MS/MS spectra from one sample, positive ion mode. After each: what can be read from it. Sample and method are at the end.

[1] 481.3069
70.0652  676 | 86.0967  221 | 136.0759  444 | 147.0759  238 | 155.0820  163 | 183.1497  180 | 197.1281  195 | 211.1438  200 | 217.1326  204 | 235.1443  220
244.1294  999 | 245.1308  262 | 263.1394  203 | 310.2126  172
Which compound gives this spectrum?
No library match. Formula: undetermined. Fragments with one fitting formula: 147.0759 C5H11N2O3+, 86.0967 C5H12N+, 70.0652 C4H8N+. Retention time: 5.9 min.

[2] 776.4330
70.0650  133 (C4H8N+) | 86.0964  90 (C5H12N+) | 199.1070  66 (C9H15N2O3+) | 215.1380  71 | 227.1020  237 | 229.1179  90 | 229.1546  165 (C11H21N2O3+) | 230.1132  74 | 244.1295  88 | 245.1187  109 (C15H17O3+)
344.1816  409 | 773.4213  81 | 774.4293  115 | 776.4340  999
Annotation?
Ion C39H59N7NaO8+, likely [M+Na]+ of C39H59N7O8; structure open. This ion alone may not settle the call. Retention time: 5.9 min.

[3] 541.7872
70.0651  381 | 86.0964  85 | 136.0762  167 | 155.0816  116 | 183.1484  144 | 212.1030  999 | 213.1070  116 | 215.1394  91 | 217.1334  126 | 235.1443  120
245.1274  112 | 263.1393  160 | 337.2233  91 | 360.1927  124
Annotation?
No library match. Formula: undetermined. Fragments with one fitting formula: 136.0762 C8H10NO+, 86.0964 C5H12N+, 70.0651 C4H8N+. Retention time: 5.9 min.

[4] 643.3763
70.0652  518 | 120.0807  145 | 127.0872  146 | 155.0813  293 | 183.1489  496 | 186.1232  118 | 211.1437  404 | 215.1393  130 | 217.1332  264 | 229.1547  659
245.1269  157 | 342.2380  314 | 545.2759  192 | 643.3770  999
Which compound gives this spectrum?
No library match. Formula: undetermined. Fragments with one fitting formula: 127.0872 C6H11N2O+, 70.0652 C4H8N+. Retention time: 5.9 min.

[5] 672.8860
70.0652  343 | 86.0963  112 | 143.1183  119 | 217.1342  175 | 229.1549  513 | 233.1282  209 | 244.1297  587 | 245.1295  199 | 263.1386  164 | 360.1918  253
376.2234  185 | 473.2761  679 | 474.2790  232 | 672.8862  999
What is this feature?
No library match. Formula: undetermined. Fragments with one fitting formula: 143.1183 C7H15N2O+, 86.0963 C5H12N+, 70.0652 C4H8N+. Retention time: 5.9 min.

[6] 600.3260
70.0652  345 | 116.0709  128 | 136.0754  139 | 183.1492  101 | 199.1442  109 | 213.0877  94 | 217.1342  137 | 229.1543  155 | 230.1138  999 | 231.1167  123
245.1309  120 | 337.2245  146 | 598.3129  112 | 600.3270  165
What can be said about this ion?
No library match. Formula: undetermined. Fragments with one fitting formula: 116.0709 C5H10NO2+, 70.0652 C4H8N+. Retention time: 5.9 min.

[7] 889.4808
70.0653  109 (C4H8N+) | 155.0817  107 (C7H11N2O2+) | 217.1338  226 (C13H17N2O+) | 229.1548  625 (C11H21N2O3+) | 230.1580  82 | 235.1444  108 (C13H19N2O2+) | 245.1287  200 (C14H17N2O2+) | 263.1393  205 (C14H19N2O3+) | 286.1765  312 | 360.1923  97
383.2292  999 | 384.2325  230 | 627.3511  89 | 889.4828  836 (C46H65N8O10+ (precursor))
Which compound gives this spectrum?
Tentatively CCC(C)C(NC(=O)C1CCCN1C(=O)CNC(=O)C1CCCN1C(=O)C(Cc1ccccc1)NC(=O)C1CCCN1C(=O)C(Cc1ccc(O)cc1)NC(=O)C(N)C(C)C)C(=O)O or a related isomer (C46H64N8O10, [M+H]+). Retention time: 5.9 min.
Ranked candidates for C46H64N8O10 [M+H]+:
CCC(C)C(NC(=O)C1CCCN1C(=O)CNC(=O)C1CCCN1C(=O)C(Cc1ccccc1)NC(=O)C1CCCN1C(=O)C(Cc1ccc(O)cc1)NC(=O)C(N)C(C)C)C(=O)O 0.38
something else 0.62

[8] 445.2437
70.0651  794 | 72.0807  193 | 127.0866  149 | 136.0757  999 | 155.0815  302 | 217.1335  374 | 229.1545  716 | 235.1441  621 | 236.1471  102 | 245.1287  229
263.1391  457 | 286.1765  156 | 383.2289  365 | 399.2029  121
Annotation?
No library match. Candidate ion formulas, none certain: C23H33N4O5+ 0.19. Neutral losses: C2H6O to 399.2029. Fragments with one fitting formula: 72.0807 C4H10N+, 70.0651 C4H8N+. Retention time: 5.9 min.

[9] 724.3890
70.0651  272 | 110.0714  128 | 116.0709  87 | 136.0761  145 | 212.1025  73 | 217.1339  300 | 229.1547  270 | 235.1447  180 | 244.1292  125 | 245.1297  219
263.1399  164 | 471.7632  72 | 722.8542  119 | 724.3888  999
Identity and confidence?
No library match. Formula: undetermined. Fragments with one fitting formula: 136.0761 C8H10NO+, 116.0709 C5H10NO2+, 70.0651 C4H8N+. Retention time: 6.0 min.

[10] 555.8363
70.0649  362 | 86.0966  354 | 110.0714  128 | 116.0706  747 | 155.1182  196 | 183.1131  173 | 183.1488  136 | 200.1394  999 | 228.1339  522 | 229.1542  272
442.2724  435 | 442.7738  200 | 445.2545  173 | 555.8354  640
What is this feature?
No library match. Formula: undetermined. Fragments with one fitting formula: 116.0706 C5H10NO2+, 86.0966 C5H12N+, 70.0649 C4H8N+. Retention time: 6.0 min.

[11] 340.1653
107.0496  216 (C7H7O+) | 136.0627  119 (C7H8N2O+•) | 168.0530  131 (C7H8N2O3+•) | 219.0999  38 | 233.1159  78 | 234.1233  999 (C12H16N3O2+) | 235.1265  182 | 340.1647  901 (C19H22N3O3+ (precursor))
Annotation?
Ion C19H22N3O3+, likely [M+H]+ of C19H21N3O3; structure open. Retention time: 6.0 min.

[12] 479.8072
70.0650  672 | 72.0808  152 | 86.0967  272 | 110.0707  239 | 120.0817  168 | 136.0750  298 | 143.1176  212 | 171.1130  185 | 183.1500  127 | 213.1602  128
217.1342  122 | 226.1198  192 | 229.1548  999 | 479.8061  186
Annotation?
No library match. Formula: undetermined. Fragments with one fitting formula: 110.0707 C5H8N3+, 86.0967 C5H12N+, 72.0808 C4H10N+, 70.0650 C4H8N+. Retention time: 6.1 min.

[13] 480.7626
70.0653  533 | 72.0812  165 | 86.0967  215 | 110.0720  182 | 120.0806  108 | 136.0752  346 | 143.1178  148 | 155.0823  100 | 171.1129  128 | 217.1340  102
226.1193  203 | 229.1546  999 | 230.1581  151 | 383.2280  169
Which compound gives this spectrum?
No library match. Formula: undetermined. Fragments with one fitting formula: 86.0967 C5H12N+, 72.0812 C4H10N+, 70.0653 C4H8N+. Retention time: 6.1 min.

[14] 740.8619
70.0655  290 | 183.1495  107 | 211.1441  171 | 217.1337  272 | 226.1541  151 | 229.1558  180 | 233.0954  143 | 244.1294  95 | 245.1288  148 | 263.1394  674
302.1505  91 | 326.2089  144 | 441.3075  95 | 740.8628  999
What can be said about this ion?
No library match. Formula: undetermined. Fragments with one fitting formula: 70.0655 C4H8N+. Retention time: 6.2 min.

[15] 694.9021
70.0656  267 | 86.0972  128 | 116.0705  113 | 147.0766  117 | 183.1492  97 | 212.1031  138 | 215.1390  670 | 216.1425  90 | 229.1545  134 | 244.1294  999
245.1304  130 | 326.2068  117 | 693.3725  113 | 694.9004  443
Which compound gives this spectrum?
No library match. Formula: undetermined. Fragments with one fitting formula: 147.0766 C5H11N2O3+, 116.0705 C5H10NO2+, 86.0972 C5H12N+, 70.0656 C4H8N+. Retention time: 6.3 min.

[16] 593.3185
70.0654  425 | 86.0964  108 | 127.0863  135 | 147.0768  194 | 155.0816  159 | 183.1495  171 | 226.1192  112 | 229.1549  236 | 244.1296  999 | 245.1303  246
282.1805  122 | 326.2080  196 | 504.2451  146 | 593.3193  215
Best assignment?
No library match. Formula: undetermined. Fragments with one fitting formula: 86.0964 C5H12N+, 70.0654 C4H8N+. Retention time: 6.3 min.

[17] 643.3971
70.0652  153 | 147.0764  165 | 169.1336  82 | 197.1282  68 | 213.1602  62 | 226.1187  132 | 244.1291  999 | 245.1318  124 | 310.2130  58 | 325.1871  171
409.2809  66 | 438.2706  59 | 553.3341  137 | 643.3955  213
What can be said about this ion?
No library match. Formula: undetermined. Fragments with one fitting formula: 147.0764 C5H11N2O3+, 70.0652 C4H8N+. Retention time: 6.4 min.

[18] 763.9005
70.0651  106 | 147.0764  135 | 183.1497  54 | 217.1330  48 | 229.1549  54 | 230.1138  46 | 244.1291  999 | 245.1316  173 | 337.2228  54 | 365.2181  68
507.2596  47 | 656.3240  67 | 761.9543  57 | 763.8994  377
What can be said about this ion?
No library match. Formula: undetermined. Fragments with one fitting formula: 147.0764 C5H11N2O3+, 70.0651 C4H8N+. Retention time: 6.4 min.

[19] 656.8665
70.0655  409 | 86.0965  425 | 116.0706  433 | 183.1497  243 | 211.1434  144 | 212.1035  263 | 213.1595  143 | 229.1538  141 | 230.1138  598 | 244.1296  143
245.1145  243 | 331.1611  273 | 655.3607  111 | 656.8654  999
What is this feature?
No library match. Formula: undetermined. Fragments with one fitting formula: 116.0706 C5H10NO2+, 86.0965 C5H12N+, 70.0655 C4H8N+. Retention time: 6.4 min.

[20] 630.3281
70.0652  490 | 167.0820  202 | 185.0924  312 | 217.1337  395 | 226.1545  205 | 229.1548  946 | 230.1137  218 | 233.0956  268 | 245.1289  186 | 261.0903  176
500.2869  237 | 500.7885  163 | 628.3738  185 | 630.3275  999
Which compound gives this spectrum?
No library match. Formula: undetermined. Fragments with one fitting formula: 70.0652 C4H8N+. Retention time: 6.4 min.

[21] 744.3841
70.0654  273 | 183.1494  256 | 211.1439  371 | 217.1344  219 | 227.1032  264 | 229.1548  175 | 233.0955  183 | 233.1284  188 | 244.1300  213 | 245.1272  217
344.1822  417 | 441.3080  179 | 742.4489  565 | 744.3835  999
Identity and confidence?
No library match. Formula: undetermined. Fragments with one fitting formula: 70.0654 C4H8N+. Retention time: 6.5 min.

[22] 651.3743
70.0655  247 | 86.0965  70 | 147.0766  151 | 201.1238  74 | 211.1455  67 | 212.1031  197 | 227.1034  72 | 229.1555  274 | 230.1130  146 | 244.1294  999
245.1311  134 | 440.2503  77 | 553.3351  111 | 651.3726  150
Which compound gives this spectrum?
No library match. Formula: undetermined. Fragments with one fitting formula: 147.0766 C5H11N2O3+, 86.0965 C5H12N+, 70.0655 C4H8N+. Retention time: 6.5 min.

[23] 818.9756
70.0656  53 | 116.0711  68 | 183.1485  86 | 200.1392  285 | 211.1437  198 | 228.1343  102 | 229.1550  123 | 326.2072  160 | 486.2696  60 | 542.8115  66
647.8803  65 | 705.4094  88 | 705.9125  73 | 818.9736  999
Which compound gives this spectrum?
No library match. Formula: undetermined. Fragments with one fitting formula: 116.0711 C5H10NO2+, 70.0656 C4H8N+. Retention time: 6.5 min.

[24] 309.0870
110.0711  58 | 156.0799  56 | 205.0753  72 (C14H9N2+) | 206.0833  331 (C14H10N2+•) | 207.0915  133 (C14H11N2+) | 217.0775  57 (C15H9N2+ (C2H4O4 lost)) | 234.0783  68 | 235.0866  114 (C15H11N2O+ (C2H2O3 lost)) | 263.0816  999 (C16H11N2O2+ (CH2O2 lost)) | 264.0846  186
281.0923  68 (C16H13N2O3+ (CO lost)) | 291.0763  282 (C17H11N2O3+ (H2O lost)) | 292.0802  52 | 309.0876  668 (C17H13N2O4+ (precursor))
What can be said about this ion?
[M+H]+ of C17H12N2O4, probably Flazin, O=C(O)c1cc2c([nH]c3ccccc32)c(-c2ccc(CO)o2)n1. Retention time: 6.5 min.
Ranked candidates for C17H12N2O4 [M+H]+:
Flazin, O=C(O)c1cc2c([nH]c3ccccc32)c(-c2ccc(CO)o2)n1 0.80
something else 0.20

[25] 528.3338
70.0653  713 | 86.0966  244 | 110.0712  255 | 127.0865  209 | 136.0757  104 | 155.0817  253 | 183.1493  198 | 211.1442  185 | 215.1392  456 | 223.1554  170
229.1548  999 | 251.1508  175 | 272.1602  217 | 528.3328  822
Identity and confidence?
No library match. Formula: undetermined. Fragments with one fitting formula: 110.0712 C5H8N3+, 86.0966 C5H12N+, 70.0653 C4H8N+. Retention time: 6.5 min.

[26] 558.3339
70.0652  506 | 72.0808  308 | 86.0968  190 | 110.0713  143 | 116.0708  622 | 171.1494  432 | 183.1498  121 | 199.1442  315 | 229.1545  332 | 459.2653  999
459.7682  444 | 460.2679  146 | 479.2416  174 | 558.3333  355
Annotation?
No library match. Formula: undetermined. Fragments with one fitting formula: 116.0708 C5H10NO2+, 86.0968 C5H12N+, 72.0808 C4H10N+, 70.0652 C4H8N+. Retention time: 6.5 min.

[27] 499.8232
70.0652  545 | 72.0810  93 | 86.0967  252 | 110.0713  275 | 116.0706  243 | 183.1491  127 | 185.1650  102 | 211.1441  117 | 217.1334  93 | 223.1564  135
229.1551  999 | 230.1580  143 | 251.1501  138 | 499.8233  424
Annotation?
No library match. Formula: undetermined. Fragments with one fitting formula: 116.0706 C5H10NO2+, 86.0967 C5H12N+, 72.0810 C4H10N+, 70.0652 C4H8N+. Retention time: 6.6 min.

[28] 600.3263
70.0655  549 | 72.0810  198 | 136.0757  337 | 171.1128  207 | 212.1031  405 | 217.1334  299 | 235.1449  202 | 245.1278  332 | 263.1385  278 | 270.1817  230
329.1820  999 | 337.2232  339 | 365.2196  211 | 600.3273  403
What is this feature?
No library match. Formula: undetermined. Fragments with one fitting formula: 72.0810 C4H10N+, 70.0655 C4H8N+. Retention time: 6.6 min.

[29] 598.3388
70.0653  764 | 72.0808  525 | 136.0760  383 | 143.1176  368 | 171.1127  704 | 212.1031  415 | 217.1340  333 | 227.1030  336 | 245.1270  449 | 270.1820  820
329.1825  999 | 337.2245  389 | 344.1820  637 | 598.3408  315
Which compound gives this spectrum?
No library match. Formula: undetermined. Fragments with one fitting formula: 72.0808 C4H10N+, 70.0653 C4H8N+. Retention time: 6.6 min.

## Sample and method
MS platform: impact
Run type: medium control
Treatment: untreated control
Medium: LB
Study: Burkholderia trimethoprim LB
Repository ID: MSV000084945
